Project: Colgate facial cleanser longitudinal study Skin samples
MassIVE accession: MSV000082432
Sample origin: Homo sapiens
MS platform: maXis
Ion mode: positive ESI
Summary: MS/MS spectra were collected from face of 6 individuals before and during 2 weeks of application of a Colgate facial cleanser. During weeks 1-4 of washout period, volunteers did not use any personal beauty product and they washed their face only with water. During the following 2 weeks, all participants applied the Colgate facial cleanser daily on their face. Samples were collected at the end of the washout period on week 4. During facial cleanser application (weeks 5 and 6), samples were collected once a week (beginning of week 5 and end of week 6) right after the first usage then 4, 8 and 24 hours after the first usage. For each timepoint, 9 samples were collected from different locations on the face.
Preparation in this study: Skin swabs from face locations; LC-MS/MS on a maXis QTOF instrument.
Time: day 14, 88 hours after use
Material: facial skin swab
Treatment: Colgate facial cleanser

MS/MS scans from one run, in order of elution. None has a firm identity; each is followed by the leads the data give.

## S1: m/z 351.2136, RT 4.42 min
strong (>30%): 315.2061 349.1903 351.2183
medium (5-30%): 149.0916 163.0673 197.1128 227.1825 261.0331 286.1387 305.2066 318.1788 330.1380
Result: Neutral losses: CH2O2 to 305.2066. Tentative composition C20H31O5+. This scan alone may not settle the call. Some main peaks are unassigned, so the spectrum may be mixed.

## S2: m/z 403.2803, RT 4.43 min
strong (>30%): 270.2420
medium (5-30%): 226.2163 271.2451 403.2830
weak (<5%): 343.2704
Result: Tentative composition C20H39N2O6+. Estimated probability 0.52.
Possible structures for C20H38N2O6 [M+H]+ (probability): CCCCCCCCCCCC(=O)N(CCO)CCN(CC(=O)O)CC(=O)O: 0.43; not listed: 0.57

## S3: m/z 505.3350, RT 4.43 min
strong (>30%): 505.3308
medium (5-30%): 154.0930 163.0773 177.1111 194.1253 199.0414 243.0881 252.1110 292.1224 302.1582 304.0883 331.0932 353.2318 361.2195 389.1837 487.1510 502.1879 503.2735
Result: Tentative composition C24H50NaO9+. This ion alone may not settle the call.

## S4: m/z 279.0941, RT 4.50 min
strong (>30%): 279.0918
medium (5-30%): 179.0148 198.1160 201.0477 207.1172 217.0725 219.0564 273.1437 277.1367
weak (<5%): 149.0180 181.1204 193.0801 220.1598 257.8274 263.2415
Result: Neutral losses: C6H6 to 201.0477. [M+H]+ of C18H15OP; a weak lead is Triphenylphosphine oxide, O=P(c1ccccc1)(c1ccccc1)c1ccccc1 or something close to it.

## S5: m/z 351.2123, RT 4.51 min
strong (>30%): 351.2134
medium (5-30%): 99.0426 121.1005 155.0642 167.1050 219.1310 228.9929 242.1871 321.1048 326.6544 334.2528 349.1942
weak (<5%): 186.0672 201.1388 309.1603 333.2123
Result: Tentative composition C18H32NaO5+. This ion alone may not settle the call.

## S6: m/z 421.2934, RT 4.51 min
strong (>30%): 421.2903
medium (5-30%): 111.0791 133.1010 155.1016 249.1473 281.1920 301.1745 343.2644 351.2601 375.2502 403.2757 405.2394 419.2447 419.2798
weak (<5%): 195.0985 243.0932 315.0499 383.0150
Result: Neutral losses: C2H6O to 375.2502. Fragments with one fitting formula: 133.1010 C10H13+.

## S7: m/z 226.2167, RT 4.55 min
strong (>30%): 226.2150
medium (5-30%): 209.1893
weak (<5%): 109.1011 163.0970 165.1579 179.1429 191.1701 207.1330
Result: Neutral losses: NH3 to 209.1893. Tentative composition C14H28NO+.

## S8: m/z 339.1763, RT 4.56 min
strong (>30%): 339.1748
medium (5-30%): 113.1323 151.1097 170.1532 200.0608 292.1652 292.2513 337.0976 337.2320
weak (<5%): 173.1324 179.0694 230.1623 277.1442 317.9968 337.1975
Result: Tentative composition C16H28NaO6+. This ion alone may not settle the call.

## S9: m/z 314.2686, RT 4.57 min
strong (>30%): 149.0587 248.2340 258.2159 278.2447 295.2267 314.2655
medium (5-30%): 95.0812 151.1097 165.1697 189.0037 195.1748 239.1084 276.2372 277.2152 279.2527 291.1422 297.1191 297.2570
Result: Composition C18H36NO3+; not identified further. Some main peaks are unassigned, so the spectrum may be mixed.

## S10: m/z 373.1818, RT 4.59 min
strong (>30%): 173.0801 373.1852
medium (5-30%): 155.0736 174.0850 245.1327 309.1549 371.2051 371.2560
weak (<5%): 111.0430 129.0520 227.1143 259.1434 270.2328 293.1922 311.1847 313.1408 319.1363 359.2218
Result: C18H29O8+; most likely C18H28O8 as [M+H]+. No structure assigned. This scan alone may not settle the call. Estimated probability 0.81.
Possible structures for C18H28O8 [M+H]+ (probability): O=C1CCCCC(=O)OCCOC(=O)CCCCC(=O)OCCCCO1 (in silico): 0.10; not listed: 0.90

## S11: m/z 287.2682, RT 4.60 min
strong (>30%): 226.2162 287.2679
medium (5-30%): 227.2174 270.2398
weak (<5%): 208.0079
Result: Tentative composition C16H35N2O2+. This scan alone may not settle the call. Estimated probability 0.78.

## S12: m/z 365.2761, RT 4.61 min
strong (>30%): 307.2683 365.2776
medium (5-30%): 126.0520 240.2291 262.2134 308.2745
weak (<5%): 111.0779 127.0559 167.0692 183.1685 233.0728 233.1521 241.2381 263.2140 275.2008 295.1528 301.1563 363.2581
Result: Tentative composition C19H38N2NaO3+. This scan alone may not settle the call.

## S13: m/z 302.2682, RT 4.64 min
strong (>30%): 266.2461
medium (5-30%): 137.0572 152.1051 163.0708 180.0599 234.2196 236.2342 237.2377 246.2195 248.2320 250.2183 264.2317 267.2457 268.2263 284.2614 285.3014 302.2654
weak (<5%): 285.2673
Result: Neutral losses: 2 H2O to 266.2461. Tentative composition C17H36NO3+. This scan alone may not settle the call. Estimated probability 0.84.

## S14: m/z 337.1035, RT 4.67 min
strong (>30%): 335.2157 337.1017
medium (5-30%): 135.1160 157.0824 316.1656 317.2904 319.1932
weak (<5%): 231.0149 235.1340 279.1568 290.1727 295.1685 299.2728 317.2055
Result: Tentative composition C18H18NaO5+. This ion alone may not settle the call. Some main peaks are unassigned, so the spectrum may be mixed.

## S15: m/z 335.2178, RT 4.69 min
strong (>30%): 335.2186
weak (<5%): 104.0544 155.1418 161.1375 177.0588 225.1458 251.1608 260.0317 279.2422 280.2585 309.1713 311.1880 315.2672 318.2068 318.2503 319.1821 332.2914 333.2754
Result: Tentative composition C18H32NaO4+. This scan alone may not settle the call.
